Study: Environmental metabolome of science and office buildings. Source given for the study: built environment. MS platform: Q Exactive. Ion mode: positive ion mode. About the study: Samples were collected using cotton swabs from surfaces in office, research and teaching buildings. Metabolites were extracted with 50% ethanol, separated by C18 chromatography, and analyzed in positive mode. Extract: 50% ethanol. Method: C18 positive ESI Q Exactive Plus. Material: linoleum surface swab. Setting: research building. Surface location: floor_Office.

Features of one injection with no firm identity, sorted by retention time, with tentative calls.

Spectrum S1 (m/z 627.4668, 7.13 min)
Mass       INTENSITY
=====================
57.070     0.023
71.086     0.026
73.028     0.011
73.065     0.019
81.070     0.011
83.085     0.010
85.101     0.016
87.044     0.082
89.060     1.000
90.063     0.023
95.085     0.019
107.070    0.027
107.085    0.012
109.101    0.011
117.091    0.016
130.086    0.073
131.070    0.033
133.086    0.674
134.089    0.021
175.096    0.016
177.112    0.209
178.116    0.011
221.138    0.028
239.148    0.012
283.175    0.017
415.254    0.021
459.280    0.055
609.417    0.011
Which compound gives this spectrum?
Tentatively CCCCCCCCCCCCOCCOCCOCCOCCOCCOCCOCCOCCOCCOCCO or a related isomer (C32H66O11, [M+H]+). Likely class: Organooxygen compounds. Confidence 0.54.
Candidates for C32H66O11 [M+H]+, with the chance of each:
  CCCCCCCCCCCCOCCOCCOCCOCCOCCOCCOCCOCCOCCOCCO 0.54
  other 0.46
Assigned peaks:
  459.280: C20H43O11+
  177.112: C8H17O4+
  133.086: C6H13O3+
  89.060: C4H9O2+
  87.044: C4H7O2+

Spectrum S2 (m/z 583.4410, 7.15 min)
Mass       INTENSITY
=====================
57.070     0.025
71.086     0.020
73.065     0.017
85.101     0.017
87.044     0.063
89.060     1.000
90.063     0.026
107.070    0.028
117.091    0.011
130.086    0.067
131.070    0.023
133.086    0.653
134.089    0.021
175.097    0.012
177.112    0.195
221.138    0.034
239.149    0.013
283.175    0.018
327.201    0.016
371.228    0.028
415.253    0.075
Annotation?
Likely Polidocanol, CCCCCCCCCCCCOCCOCCOCCOCCOCCOCCOCCOCCOCCO or a close isomer (C30H62O10, [M+H]+). Likely class: Organooxygen compounds. Confidence 0.83.
Candidates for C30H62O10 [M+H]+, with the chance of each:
  Polidocanol, CCCCCCCCCCCCOCCOCCOCCOCCOCCOCCOCCOCCOCCO 0.83
  other 0.17
Assigned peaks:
  415.253: C18H39O10+
  177.112: C8H17O4+
  133.086: C6H13O3+
  89.060: C4H9O2+
  87.044: C4H7O2+

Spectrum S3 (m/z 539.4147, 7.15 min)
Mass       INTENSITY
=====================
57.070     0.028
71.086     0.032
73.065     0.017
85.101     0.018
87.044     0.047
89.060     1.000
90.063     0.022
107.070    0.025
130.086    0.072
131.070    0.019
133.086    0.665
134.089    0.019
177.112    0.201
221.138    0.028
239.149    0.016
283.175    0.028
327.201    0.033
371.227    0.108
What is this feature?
Likely Octaethylene glycol monododecyl ether, CCCCCCCCCCCCOCCOCCOCCOCCOCCOCCOCCOCCO or a close isomer (C28H58O9, [M+H]+). Likely class: Organooxygen compounds. Confidence 0.79.
Candidates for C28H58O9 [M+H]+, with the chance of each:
  Octaethylene glycol monododecyl ether, CCCCCCCCCCCCOCCOCCOCCOCCOCCOCCOCCOCCO 0.79
  other 0.21
Assigned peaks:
  371.227: C16H35O9+
  177.112: C8H17O4+
  133.086: C6H13O3+
  89.060: C4H9O2+
  87.044: C4H7O2+

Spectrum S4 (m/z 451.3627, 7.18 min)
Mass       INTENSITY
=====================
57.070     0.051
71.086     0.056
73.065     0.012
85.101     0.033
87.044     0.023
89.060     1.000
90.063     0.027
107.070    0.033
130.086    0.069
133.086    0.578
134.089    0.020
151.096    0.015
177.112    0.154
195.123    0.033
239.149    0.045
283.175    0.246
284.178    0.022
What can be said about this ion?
Tentatively Hexaethylene glycol monododecyl ether, CCCCCCCCCCCCOCCOCCOCCOCCOCCOCCO or a related isomer (C24H50O7, [M+H]+). Likely class: Organooxygen compounds. Confidence 0.55.
Candidates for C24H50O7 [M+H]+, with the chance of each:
  Hexaethylene glycol monododecyl ether, CCCCCCCCCCCCOCCOCCOCCOCCOCCOCCO 0.55
  other 0.45
Assigned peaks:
  283.175: C12H27O7+
  239.149: C10H23O6+
  71.086: C5H11+
  57.070: C4H9+

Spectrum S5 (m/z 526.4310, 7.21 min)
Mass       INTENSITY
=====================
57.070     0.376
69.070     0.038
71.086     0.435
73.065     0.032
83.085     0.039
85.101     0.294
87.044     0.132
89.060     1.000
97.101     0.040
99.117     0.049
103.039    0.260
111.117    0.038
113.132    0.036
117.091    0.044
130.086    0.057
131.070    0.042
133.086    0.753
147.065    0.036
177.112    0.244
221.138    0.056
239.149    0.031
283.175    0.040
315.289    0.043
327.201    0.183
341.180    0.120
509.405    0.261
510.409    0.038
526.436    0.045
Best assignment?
Tentatively CCCCCCCCCCCCCOCCOCCOCCOCCOCCOCCOCCO or a related isomer (C27H56O8, [M+NH4]+). Likely class: Organooxygen compounds. Confidence 0.67.
Candidates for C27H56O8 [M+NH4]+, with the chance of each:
  CCCCCCCCCCCCCOCCOCCOCCOCCOCCOCCOCCO 0.67
  CC(C)CCCCCCCCCCOCCOCCOCCOCCOCCOCCOCCO 0.04
  other 0.29
Assigned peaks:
  526.436: precursor
  509.405: C27H57O8+ loss of NH3
  327.201: C14H31O8+
  131.070: C6H11O3+
  117.091: C6H13O2+
  103.039: C4H7O3+
  99.117: C7H15+
  97.101: C7H13+
  87.044: C4H7O2+
  85.101: C6H13+
  71.086: C5H11+
  57.070: C4H9+

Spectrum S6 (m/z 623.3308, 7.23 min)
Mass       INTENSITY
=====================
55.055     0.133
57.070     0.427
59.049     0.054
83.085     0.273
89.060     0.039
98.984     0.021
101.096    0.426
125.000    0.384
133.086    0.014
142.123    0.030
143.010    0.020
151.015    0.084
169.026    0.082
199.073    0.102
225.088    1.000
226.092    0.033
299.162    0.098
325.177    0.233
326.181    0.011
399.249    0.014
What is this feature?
By mass alone: 101.096 C6H13O+, 83.085 C6H11+, 59.049 C3H7O+, 57.070 C4H9+, 55.055 C4H7+.

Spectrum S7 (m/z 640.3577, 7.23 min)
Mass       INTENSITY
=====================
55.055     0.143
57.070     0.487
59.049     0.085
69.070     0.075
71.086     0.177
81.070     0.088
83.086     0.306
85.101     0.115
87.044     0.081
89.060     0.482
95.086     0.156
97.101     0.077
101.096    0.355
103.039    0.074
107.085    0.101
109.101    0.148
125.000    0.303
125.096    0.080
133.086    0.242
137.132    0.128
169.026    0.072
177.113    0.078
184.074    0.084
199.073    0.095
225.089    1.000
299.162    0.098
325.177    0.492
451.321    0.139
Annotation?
By mass alone: 137.132 C10H17+, 133.086 C6H13O3+, 125.096 C8H13O+, 109.101 C8H13+, 107.085 C8H11+, 103.039 C4H7O3+, 101.096 C6H13O+, 97.101 C7H13+, 95.086 C7H11+, 89.060 C4H9O2+, 87.044 C4H7O2+, 85.101 C6H13+, 83.086 C6H11+, 81.070 C6H9+, 71.086 C5H11+, 69.070 C5H9+, 59.049 C3H7O+, 57.070 C4H9+, 55.055 C4H7+. Often a marker: 133.086 (polyethylene glycol unit), 89.060 (polyethylene glycol unit); isomers are possible.

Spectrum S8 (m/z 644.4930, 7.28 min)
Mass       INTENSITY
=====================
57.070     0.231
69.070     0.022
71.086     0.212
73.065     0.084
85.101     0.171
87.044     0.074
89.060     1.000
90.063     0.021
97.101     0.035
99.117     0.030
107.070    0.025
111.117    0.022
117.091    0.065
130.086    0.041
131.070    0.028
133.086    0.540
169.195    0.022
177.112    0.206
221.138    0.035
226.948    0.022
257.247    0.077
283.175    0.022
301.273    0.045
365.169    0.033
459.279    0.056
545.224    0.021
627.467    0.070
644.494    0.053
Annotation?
Tentatively CCCCCCCCCCCCOCCOCCOCCOCCOCCOCCOCCOCCOCCOCCO or a related isomer (C32H66O11, [M+NH4]+). Likely class: Organooxygen compounds. Confidence 0.53.
Candidates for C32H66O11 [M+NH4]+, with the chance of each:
  CCCCCCCCCCCCOCCOCCOCCOCCOCCOCCOCCOCCOCCOCCO 0.53
  other 0.47
Assigned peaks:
  644.494: precursor
  627.467: C32H67O11+ loss of NH3
  459.279: C20H43O11+
  301.273: C18H37O3+
  257.247: C16H33O2+
  177.112: C8H17O4+
  133.086: C6H13O3+
  117.091: C6H13O2+
  89.060: C4H9O2+
  87.044: C4H7O2+
  85.101: C6H13+
  73.065: C4H9O+
  71.086: C5H11+
  57.070: C4H9+
